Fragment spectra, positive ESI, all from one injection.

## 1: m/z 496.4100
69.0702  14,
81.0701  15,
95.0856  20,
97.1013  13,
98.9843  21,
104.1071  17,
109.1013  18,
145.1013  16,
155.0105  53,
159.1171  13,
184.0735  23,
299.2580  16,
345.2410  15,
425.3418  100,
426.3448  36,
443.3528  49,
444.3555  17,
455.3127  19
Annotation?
Low-mass fragments fit 159.1171 C12H15+, 145.1013 C11H13+, 109.1013 C8H13+, 104.1071 C5H14NO+, 97.1013 C7H13+, 95.0856 C7H11+, 81.0701 C6H9+, 69.0702 C5H9+. Often a marker: 104.1071 (choline); isomers are possible. Formula: undetermined. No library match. RT 314 s.

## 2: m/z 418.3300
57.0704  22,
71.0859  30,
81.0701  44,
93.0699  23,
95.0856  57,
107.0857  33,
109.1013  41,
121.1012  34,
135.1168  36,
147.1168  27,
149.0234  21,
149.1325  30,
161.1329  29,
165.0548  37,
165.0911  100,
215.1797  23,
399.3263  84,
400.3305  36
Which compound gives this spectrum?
Ion formula C26H44NO3+; adduct and structure open. A better scan would help confirm this. RT 322 s.
Annotated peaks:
215.1797: C16H23+
165.0911: C10H13O2+
165.0548: C9H9O3+
161.1329: C12H17+
149.1325: C11H17+
149.0234: C8H5O3+
147.1168: C11H15+
135.1168: C10H15+
121.1012: C9H13+
109.1013: C8H13+
107.0857: C8H11+
95.0856: C7H11+
93.0699: C7H9+
81.0701: C6H9+
71.0859: C5H11+
57.0704: C4H9+

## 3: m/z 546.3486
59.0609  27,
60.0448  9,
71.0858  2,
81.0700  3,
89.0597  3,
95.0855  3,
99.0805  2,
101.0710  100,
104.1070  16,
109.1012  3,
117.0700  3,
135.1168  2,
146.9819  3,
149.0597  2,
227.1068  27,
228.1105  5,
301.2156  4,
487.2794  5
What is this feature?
Best ion formula, uncertain: C26H54NNaO7P+. A better scan would help confirm this. Much of the strong signal is not assigned to this ion. RT 326 s.

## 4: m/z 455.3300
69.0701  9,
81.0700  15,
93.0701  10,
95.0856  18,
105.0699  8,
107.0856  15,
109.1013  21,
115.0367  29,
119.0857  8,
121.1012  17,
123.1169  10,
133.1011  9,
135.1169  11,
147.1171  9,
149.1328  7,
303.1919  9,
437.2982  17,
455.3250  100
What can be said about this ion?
Low-mass fragments fit 149.1328 C11H17+, 147.1171 C11H15+, 135.1169 C10H15+, 133.1011 C10H13+, 123.1169 C9H15+, 121.1012 C9H13+, 119.0857 C9H11+, 109.1013 C8H13+, 107.0856 C8H11+, 105.0699 C8H9+, 95.0856 C7H11+, 93.0701 C7H9+, 81.0700 C6H9+, 69.0701 C5H9+. Formula: undetermined. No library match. RT 328 s.

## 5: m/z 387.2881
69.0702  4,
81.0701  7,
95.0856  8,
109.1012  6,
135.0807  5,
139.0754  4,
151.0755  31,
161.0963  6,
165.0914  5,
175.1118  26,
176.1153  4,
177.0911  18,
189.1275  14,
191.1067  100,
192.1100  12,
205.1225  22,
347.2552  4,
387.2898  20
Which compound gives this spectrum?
Best ion formula, uncertain: C25H39O3+. RT 330 s.
Structure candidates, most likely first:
11'-Carboxy-gamma-chromanol, Cc1c(O)cc2c(c1C)OC(C)(CCCC(C)CCCC(C)CCC(=O)O)CC2 as [M+H-H2O]+, p=25%
CC(=O)C(C)CCCC(C)=CCCC1(C)CCc2c(C)c(O)c(C)c(C)c2O1 as [M+H]+, p=6%
none of these, p=69%
Annotated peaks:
387.2898: C25H39O3+ precursor
205.1225: C13H17O2+
191.1067: C12H15O2+
189.1275: C13H17O+
177.0911: C11H13O2+
175.1118: C12H15O+
165.0914: C10H13O2+
161.0963: C11H13O+
151.0755: C9H11O2+
139.0754: C8H11O2+
135.0807: C9H11O+
109.1012: C8H13+
95.0856: C7H11+
81.0701: C6H9+
69.0702: C5H9+

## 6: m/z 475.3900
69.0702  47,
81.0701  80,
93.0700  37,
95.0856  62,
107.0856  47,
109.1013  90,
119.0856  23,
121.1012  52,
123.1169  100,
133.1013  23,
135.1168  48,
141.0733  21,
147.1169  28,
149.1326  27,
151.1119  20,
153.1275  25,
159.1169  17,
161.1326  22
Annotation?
Low-mass fragments fit 161.1326 C12H17+, 159.1169 C12H15+, 149.1326 C11H17+, 147.1169 C11H15+, 135.1168 C10H15+, 133.1013 C10H13+, 123.1169 C9H15+, 121.1012 C9H13+, 119.0856 C9H11+, 109.1013 C8H13+, 107.0856 C8H11+, 95.0856 C7H11+, 93.0700 C7H9+, 81.0701 C6H9+, 69.0702 C5H9+. Tentative formulas, best first: C34H51O+, score 0.12; C27H56O4P+, score 0.10. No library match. RT 339 s.

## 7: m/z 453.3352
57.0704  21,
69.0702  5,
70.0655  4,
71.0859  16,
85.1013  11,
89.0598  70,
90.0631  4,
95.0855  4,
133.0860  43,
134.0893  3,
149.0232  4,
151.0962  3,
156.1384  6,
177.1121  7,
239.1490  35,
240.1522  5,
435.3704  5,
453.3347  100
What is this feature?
C30H45O3+; most likely C30H44O3 as [M+H]+. No structure assigned. A better scan would help confirm this. RT 341 s.
Annotated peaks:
453.3347: C30H45O3+ precursor
149.0232: C8H5O3+
95.0855: C7H11+
85.1013: C6H13+
71.0859: C5H11+
69.0702: C5H9+
57.0704: C4H9+

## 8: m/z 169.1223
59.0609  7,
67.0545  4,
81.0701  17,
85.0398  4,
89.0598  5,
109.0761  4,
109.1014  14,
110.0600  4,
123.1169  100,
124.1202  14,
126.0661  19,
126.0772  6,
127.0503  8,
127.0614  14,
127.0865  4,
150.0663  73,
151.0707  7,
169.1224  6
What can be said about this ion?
Best ion formula, uncertain: C10H17O2+. This spectrum alone may not be enough to confirm it. RT 342 s.
Structure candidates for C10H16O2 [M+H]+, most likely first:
Geranic acid, CC(C)=CCCC(C)=CC(=O)O, p=21%
CC1COC(=O)C2C(C)CCC12, p=6%
Chrysanthemic acid, CC(C)=CC1C(C(=O)O)C1(C)C, p=4%
none of these, p=69%
Annotated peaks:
169.1224: C10H17O2+ precursor
123.1169: C9H15+ (CH2O2 lost)
109.1014: C8H13+ (C2H4O2 lost)
81.0701: C6H9+ (C4H8O2 lost)
67.0545: C5H7+

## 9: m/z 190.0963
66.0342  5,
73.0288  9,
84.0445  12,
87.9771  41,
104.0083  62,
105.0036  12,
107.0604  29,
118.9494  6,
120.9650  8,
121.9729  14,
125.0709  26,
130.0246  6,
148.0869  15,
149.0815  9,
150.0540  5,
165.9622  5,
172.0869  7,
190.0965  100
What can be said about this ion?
Ion formula C10H12N3O+; adduct and structure open. A better scan would help confirm this. RT 406 s.

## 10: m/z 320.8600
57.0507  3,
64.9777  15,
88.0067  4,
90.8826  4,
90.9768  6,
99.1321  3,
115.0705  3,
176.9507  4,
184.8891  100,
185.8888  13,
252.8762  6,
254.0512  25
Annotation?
Reads as inorganic or metal-containing ion. RT 437 s.

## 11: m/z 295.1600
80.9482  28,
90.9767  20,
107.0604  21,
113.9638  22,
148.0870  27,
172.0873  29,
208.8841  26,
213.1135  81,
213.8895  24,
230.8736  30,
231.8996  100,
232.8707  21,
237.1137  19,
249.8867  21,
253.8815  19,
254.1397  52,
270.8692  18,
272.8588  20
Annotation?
Low-mass fragments fit 107.0604 C6H7N2+. Formula: undetermined. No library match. RT 464 s.

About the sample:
Sample origin: Rattus norvegicus
MS platform: Q Exactive
Preparation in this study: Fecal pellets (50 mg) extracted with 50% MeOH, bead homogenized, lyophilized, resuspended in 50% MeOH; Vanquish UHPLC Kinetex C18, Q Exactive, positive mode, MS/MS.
Sample: material: feces
Study: ONR RatStudy
